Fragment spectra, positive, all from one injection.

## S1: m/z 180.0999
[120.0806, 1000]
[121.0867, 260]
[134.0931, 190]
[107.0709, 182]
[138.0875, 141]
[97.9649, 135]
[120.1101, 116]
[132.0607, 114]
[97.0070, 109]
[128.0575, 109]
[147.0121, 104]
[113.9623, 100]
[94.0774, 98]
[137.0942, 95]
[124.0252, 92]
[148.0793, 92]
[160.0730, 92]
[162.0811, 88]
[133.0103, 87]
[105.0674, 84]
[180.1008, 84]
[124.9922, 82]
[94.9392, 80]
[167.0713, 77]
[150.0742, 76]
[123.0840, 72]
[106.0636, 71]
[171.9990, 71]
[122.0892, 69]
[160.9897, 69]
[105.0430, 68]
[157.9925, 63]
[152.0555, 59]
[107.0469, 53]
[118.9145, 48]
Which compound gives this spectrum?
Neutral losses: CH2O2 to 134.0931. Candidate ion formulas, none certain: C10H14NO2+ (score 0.18, explains 28%). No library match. It comes off at 245 s.

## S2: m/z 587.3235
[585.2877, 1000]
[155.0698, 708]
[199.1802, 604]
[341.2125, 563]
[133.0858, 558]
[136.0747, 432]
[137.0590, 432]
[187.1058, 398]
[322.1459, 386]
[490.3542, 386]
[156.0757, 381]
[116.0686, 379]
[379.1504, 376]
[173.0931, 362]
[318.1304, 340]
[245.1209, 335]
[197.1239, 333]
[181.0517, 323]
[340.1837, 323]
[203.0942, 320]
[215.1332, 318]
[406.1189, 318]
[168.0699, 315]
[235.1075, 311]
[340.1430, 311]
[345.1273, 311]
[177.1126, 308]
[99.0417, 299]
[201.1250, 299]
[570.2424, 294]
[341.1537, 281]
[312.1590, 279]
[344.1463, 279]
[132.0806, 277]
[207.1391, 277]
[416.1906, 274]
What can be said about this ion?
Tentative composition C26H51O14+. This ion alone may not settle the call. Much of the strong signal is not assigned to this ion. It comes off at 237 s.

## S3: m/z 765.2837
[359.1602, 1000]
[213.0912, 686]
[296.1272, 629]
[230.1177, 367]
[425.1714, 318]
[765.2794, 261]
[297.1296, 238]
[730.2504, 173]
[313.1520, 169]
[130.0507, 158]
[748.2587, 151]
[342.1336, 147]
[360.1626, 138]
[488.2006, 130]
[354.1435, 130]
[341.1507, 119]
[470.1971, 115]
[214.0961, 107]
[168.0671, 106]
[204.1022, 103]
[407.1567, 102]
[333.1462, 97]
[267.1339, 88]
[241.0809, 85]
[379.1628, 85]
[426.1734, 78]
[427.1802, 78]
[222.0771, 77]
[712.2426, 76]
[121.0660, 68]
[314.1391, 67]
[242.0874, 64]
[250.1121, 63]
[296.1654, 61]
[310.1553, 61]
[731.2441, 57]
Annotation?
Tentatively NCc1cc(COc2ccc(CCNC(=O)CCC(NC(=O)CCC(NC(=O)C(O)CC(C(=O)O)C(CCC(=O)O)C(=O)O)C(=O)O)C(=O)O)cc2)co1 or a related isomer (C34H44N4O16, [M+H]+). It comes off at 193 s.
Peaks:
- 765.2794 precursor
- 748.2587 C34H42N3O16+ loss of NH3
- 731.2441 C33H39N4O15+ loss of CH6O
- 730.2504 C34H40N3O15+ loss of H2O + NH3
- 314.1391 C18H20NO4+
- 310.1553 C18H20N3O2+
- 296.1654 C19H22NO2+
- 267.1339 C13H19N2O4+
- 242.0874 C7H16NO8+
- 241.0809 C10H13N2O5+
- 230.1177 C14H16NO2+
- 222.0771 C11H12NO4+
- 213.0912 C14H13O2+
- 204.1022 C12H14NO2+
- 168.0671 C8H10NO3+
- 130.0507 C5H8NO3+
- 121.0660 C8H9O+
Structure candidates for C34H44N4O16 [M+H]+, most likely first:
- 0.13 NCc1cc(COc2ccc(CCNC(=O)CCC(NC(=O)CCC(NC(=O)C(O)CC(C(=O)O)C(CCC(=O)O)C(=O)O)C(=O)O)C(=O)O)cc2)co1
- 0.87 other

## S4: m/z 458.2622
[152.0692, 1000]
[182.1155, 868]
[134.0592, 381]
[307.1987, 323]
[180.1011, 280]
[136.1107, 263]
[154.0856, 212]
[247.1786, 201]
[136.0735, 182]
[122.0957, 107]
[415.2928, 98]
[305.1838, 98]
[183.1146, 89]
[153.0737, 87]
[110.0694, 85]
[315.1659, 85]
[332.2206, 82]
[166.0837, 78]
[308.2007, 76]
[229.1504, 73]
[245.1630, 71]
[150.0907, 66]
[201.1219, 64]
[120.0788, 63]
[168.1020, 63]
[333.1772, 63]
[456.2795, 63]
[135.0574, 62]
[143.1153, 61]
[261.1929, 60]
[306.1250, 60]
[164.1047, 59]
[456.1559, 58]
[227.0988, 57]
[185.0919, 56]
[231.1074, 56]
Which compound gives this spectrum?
Tentative composition C25H36N3O5+. It comes off at 243 s.
Peaks:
- 333.1772 C18H25N2O4+
- 307.1987 C17H27N2O3+
- 305.1838 C17H25N2O3+
- 247.1786 C15H23N2O+
- 245.1630 C15H21N2O+
- 201.1219 C9H17N2O3+
- 185.0919 C8H13N2O3+
- 183.1146 C9H15N2O2+
- 168.1020 C9H14NO2+
- 154.0856 C8H12NO2+
- 152.0692 C8H10NO2+
- 150.0907 C9H12NO+
- 136.1107 C9H14N+
- 134.0592 C8H8NO+
- 122.0957 C8H12N+

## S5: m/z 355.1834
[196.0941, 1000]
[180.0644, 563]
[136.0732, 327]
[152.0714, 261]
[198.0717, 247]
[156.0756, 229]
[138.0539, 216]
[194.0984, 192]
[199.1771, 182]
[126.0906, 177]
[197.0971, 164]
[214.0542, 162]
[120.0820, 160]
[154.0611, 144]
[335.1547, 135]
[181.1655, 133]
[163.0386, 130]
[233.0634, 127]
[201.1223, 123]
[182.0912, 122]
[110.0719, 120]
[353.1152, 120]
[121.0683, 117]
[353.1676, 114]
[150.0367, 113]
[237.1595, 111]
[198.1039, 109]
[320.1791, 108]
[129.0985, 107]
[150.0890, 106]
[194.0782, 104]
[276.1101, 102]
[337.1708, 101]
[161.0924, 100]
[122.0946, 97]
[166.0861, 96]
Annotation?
Neutral losses: H2O to 337.1708. Candidate ion formulas, none certain: C15H28N2NaO6+ (score 0.17, explains 92%). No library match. It comes off at 250 s.

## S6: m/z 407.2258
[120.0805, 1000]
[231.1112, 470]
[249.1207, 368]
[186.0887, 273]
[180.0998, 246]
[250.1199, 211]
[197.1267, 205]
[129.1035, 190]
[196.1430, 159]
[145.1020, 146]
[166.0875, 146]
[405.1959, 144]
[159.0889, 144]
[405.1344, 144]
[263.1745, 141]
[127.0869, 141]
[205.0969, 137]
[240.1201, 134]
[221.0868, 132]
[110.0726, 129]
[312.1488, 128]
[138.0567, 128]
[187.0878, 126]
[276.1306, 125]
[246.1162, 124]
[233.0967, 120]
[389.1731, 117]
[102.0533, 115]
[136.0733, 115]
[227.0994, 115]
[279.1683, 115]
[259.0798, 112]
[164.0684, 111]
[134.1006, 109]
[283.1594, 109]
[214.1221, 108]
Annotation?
Tentative composition C20H31N4O5+. This scan alone may not settle the call. It comes off at 234 s.
Peaks:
- 233.0967 C17H13O+
- 221.0868 C6H13N4O5+
- 214.1221 C14H16NO+
- 205.0969 C11H13N2O2+
- 196.1430 C10H18N3O+
- 187.0878 C11H11N2O+
- 166.0875 C9H12NO2+
- 145.1020 C11H13+
- 138.0567 C7H8NO2+
- 129.1035 C6H13N2O+
- 127.0869 C6H11N2O+
- 120.0805 C8H10N+

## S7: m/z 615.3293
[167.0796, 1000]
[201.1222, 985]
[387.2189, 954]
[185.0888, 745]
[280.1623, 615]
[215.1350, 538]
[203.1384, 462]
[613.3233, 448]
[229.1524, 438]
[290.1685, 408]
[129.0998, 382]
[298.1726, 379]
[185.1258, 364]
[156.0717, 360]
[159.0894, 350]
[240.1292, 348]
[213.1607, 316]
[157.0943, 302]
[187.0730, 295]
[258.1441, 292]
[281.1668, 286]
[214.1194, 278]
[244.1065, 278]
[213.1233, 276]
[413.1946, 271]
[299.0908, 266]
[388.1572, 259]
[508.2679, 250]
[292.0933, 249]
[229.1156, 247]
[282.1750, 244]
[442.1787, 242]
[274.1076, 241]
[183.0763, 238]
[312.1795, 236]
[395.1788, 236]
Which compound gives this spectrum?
Likely formula C27H46N6O10 ([M+H]+, ion C27H47N6O10+). Likely class: Polypeptides. This scan alone may not settle the call. It comes off at 243 s.
Peaks:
- 508.2679 C25H38N3O8+
- 442.1787 C19H28N3O9+
- 388.1572 C17H26NO9+
- 298.1726 C9H24N5O6+
- 292.0933 C13H14N3O5+
- 282.1750 C9H24N5O5+
- 258.1441 C11H20N3O4+
- 240.1292 C6H18N5O5+
- 229.1524 C11H21N2O3+
- 229.1156 C5H17N4O6+
- 214.1194 C9H16N3O3+
- 213.1607 C11H21N2O2+
- 213.1233 C10H17N2O3+
- 203.1384 C9H19N2O3+
- 201.1222 C9H17N2O3+
- 183.0763 C8H11N2O3+

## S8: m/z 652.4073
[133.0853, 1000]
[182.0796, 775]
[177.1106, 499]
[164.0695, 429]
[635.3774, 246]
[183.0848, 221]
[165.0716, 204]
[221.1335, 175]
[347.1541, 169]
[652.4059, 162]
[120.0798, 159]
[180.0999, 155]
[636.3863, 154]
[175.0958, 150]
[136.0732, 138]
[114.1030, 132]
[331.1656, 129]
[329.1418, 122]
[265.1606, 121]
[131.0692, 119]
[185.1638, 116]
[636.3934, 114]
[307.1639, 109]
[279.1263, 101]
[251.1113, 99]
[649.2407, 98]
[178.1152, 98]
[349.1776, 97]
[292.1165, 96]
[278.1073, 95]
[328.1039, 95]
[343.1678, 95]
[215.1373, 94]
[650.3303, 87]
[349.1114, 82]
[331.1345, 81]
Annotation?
Tentative composition C28H62NO15+. It comes off at 252 s.
Peaks:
- 652.4059 precursor
- 636.3863 C27H58NO15+ loss of CH4
- 349.1776 C23H25O3+
- 349.1114 C14H21O10+
- 347.1541 C12H27O11+
- 343.1678 C24H23O2+
- 331.1656 C23H23O2+
- 328.1039 C14H18NO8+
- 292.1165 C15H18NO5+
- 265.1606 C19H21O+
- 251.1113 C10H19O7+
- 221.1335 C17H17+
- 182.0796 C9H12NO3+
- 177.1106 C8H17O4+
- 175.0958 C8H15O4+
- 164.0695 C9H10NO2+
- 133.0853 C6H13O3+
- 131.0692 C6H11O3+

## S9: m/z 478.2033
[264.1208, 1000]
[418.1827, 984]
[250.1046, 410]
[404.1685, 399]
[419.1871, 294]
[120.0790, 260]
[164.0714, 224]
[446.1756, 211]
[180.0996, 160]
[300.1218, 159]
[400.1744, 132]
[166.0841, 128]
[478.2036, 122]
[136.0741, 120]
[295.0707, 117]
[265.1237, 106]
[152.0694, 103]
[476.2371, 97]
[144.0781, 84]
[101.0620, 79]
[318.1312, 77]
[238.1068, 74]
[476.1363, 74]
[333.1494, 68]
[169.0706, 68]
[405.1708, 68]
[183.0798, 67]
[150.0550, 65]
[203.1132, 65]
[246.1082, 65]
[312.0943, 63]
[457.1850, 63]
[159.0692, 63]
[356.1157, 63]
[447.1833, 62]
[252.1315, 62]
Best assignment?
Neutral losses: CH4O to 446.1756, C2H4O2 to 418.1827. Formula: undetermined. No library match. It comes off at 241 s.

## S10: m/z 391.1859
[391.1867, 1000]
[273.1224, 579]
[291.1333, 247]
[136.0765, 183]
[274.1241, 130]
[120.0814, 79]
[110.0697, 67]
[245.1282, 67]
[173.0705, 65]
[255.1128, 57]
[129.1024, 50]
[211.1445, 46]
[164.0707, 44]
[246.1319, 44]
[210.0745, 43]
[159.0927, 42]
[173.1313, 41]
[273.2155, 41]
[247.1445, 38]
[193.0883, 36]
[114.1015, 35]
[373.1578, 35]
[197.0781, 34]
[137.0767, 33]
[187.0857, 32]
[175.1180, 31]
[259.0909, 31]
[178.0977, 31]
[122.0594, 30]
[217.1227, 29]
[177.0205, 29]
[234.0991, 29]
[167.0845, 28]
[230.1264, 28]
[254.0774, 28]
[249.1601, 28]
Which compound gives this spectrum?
Neutral losses: C6H10O4 to 245.1282. Candidate ion formulas, none certain: C20H27N2O6+ (score 0.30, explains 88%). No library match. It comes off at 205 s.

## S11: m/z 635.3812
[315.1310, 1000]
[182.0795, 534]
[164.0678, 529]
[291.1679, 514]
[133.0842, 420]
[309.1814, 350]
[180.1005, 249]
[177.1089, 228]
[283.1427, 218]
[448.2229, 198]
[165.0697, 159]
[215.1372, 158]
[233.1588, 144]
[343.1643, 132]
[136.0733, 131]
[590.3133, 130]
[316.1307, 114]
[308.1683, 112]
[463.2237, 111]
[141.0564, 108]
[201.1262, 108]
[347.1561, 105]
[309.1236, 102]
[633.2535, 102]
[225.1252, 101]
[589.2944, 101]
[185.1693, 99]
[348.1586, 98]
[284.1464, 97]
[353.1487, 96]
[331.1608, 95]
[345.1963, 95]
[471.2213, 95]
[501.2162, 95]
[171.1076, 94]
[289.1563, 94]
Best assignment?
[M+H]+ of C28H58O15; best candidate, uncertain: HO-PEG14-OH, OCCOCCOCCOCCOCCOCCOCCOCCOCCOCCOCCOCCOCCOCCO. It comes off at 253 s.
Peaks:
- 347.1561 C12H27O11+
- 331.1608 C12H27O10+
- 315.1310 C11H23O10+
- 309.1814 C21H25O2+
- 289.1563 C21H21O+
- 225.1252 C16H17O+
- 201.1262 C14H17O+
- 141.0564 C7H9O3+
- 133.0842 C6H13O3+
Structure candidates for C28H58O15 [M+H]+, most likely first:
- 0.60 HO-PEG14-OH, OCCOCCOCCOCCOCCOCCOCCOCCOCCOCCOCCOCCOCCOCCO
- 0.40 other

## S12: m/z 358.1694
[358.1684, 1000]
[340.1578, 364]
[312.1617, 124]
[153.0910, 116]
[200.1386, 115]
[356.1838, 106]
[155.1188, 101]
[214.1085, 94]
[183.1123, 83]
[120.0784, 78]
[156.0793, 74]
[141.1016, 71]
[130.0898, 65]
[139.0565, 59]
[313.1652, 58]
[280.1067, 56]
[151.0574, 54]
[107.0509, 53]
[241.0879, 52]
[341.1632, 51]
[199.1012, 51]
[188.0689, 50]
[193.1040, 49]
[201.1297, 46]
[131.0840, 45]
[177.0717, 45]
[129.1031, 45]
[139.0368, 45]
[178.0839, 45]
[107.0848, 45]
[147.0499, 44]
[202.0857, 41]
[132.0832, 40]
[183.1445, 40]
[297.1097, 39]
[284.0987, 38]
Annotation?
Tentative composition C18H21FN5O2+. This scan alone may not settle the call. It comes off at 198 s.
Peaks:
- 358.1684 precursor
- 340.1578 C18H19FN5O+ loss of H2O
- 312.1617 C17H19FN5+ loss of CH2O2
- 280.1067 C16H14N3O2+ loss of C2H7FN2
- 241.0879 C13H10FN4+
- 202.0857 C12H12NO2+
- 193.1040 C12H14FO+
- 183.1123 C9H15N2O2+
- 156.0793 C11H10N+
- 155.1188 C8H15N2O+
- 153.0910 C9H13O2+
- 141.1016 C7H13N2O+
- 139.0565 C8H8FO+
- 132.0832 C6H11FNO+
- 131.0840 C10H11+
- 129.1031 C6H13N2O+
- 120.0784 C3H10N3O2+

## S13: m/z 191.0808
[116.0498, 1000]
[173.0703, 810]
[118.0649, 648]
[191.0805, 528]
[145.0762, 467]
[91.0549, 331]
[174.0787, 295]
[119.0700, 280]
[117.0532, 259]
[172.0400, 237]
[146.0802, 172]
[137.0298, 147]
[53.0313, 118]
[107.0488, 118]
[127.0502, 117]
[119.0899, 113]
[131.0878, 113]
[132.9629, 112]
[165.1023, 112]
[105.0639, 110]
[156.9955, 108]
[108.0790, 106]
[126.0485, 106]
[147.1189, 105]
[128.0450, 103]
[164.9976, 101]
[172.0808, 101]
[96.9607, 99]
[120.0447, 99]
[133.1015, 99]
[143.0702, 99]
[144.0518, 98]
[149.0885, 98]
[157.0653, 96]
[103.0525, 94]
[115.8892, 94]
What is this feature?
Likely formula C10H10N2O2 ([M+H]+, ion C10H11N2O2+). It comes off at 226 s.
Peaks:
- 191.0805 precursor
- 173.0703 C10H9N2O+ loss of H2O
- 145.0762 C9H9N2+ loss of CH2O2
- 127.0502 C5H7N2O2+ loss of C5H4
- 120.0447 C7H6NO+ loss of C3H5NO
- 118.0649 C8H8N+ loss of C2H3NO2
- 116.0498 C8H6N+ loss of C2H5NO2
- 108.0790 C7H10N+ loss of C3HNO2
- 107.0488 C7H7O+ loss of C3H4N2O
- 103.0525 C8H7+ loss of C2H4N2O2
- 91.0549 C7H7+

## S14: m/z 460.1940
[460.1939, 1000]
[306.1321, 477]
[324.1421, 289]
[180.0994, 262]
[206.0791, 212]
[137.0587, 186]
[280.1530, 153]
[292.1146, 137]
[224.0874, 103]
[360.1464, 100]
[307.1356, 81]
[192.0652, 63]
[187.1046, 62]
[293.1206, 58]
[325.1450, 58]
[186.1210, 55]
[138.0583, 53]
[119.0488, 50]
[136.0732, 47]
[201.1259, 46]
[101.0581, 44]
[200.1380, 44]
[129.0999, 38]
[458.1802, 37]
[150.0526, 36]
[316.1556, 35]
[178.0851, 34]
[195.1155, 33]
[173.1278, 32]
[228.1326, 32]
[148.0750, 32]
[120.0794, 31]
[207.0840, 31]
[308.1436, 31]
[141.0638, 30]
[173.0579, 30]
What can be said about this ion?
Formula: undetermined. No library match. It comes off at 238 s.

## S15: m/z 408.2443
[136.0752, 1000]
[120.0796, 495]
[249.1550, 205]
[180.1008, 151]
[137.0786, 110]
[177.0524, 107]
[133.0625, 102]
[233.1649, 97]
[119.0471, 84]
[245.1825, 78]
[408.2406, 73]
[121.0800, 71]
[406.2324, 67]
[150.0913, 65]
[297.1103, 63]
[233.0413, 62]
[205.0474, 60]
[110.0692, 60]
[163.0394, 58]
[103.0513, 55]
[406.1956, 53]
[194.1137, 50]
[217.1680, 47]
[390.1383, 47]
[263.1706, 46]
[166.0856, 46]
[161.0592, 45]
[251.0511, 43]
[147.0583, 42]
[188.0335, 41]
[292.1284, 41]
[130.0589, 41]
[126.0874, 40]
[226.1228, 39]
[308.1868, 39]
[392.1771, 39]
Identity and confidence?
Likely formula C21H33N3O5 ([M+H]+, ion C21H34N3O5+). This scan alone may not settle the call. It comes off at 249 s.
Peaks:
- 292.1284 C14H18N3O4+
- 233.1649 C14H21N2O+
- 194.1137 C6H16N3O4+
- 188.0335 C10H6NO3+
- 177.0524 C5H9N2O5+
- 166.0856 C9H12NO2+
- 163.0394 C9H7O3+
- 161.0592 C10H9O2+
- 150.0913 C9H12NO+
- 136.0752 C8H10NO+
- 133.0625 C4H9N2O3+
- 120.0796 C8H10N+
- 103.0513 C3H7N2O2+
Structure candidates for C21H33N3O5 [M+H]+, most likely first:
- 0.18 Tyr-Leu-Leu, CC(C)CC(NC(=O)C(CC(C)C)NC(=O)C(N)Cc1ccc(O)cc1)C(=O)O
- 0.07 Neurotensin 11-13, CCC(C)C(NC(=O)C(N)Cc1ccc(O)cc1)C(=O)NC(CC(C)C)C(=O)O
- 0.04 Tyr-Ile-Ile, CCC(C)C(NC(=O)C(NC(=O)C(N)Cc1ccc(O)cc1)C(C)CC)C(=O)O
- 0.03 CC(C)CC(NC(=O)C(NC(=O)C(N)Cc1ccc(O)cc1)C(C)(C)C)C(=O)O
- 0.03 Leu-Tyr-Ile, CCC(C)C(NC(=O)C(Cc1ccc(O)cc1)NC(=O)C(N)CC(C)C)C(=O)O
- 0.65 other

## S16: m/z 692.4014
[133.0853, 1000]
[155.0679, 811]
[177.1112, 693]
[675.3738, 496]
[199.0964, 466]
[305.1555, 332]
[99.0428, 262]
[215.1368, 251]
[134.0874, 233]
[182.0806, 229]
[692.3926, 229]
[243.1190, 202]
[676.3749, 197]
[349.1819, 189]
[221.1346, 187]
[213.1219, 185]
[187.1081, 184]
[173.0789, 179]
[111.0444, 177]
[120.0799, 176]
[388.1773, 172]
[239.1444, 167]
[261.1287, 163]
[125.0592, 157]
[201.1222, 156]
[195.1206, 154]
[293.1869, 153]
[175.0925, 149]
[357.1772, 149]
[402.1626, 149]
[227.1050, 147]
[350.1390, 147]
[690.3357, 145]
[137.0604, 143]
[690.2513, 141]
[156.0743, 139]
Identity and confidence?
Tentative composition C30H62NO16+. This ion alone may not settle the call. It comes off at 251 s.
Peaks:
- 675.3738 C30H59O16+ loss of NH3
- 402.1626 C14H28NO12+
- 388.1773 C14H30NO11+
- 357.1772 C14H29O10+
- 350.1390 C21H20NO4+
- 305.1555 C21H21O2+
- 293.1869 C21H25O+
- 261.1287 C19H17O+
- 243.1190 C19H15+
- 239.1444 C17H19O+
- 227.1050 C15H15O2+
- 221.1346 C17H17+
- 199.0964 C10H15O4+
- 195.1206 C8H19O5+
- 182.0806 C9H12NO3+
- 177.1112 C8H17O4+
- 173.0789 C8H13O4+
- 137.0604 C8H9O2+
- 133.0853 C6H13O3+
- 125.0592 C7H9O2+
- 111.0444 C6H7O2+
- 99.0428 C5H7O2+

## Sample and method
Organism: Homo sapiens
Acquired on: maXis
Study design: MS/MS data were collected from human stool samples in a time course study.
This injection: method: maXis instrument, MS/MS; material: stool
Study: Human Stool Study from Human Stool
Keywords: Human, Time Course, Stool
